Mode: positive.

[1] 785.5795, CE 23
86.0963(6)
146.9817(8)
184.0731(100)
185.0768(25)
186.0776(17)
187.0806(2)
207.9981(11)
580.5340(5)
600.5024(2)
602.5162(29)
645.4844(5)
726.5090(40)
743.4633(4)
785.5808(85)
Tentative composition C43H82N2O8P+. RT = 7.1 min.
Peak formulas, by exact mass: 86.0963 C5H12N+; 184.0731 C5H15NO4P+; 602.5162 C41H66N2O+•; 645.4844 C36H70O7P+; 785.5808 C43H82N2O8P+ precursor

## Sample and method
Sample origin: Homo sapiens
MS platform: Thermo Orbitrap Exploris 240
Study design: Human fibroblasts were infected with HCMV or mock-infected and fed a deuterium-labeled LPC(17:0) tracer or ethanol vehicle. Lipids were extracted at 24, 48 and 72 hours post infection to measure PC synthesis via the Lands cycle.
Sample: treatment: mock infection; time: 24 hours post infection; material: cultured fibroblast cells; strain: HFF-hTERT fibroblasts
Study: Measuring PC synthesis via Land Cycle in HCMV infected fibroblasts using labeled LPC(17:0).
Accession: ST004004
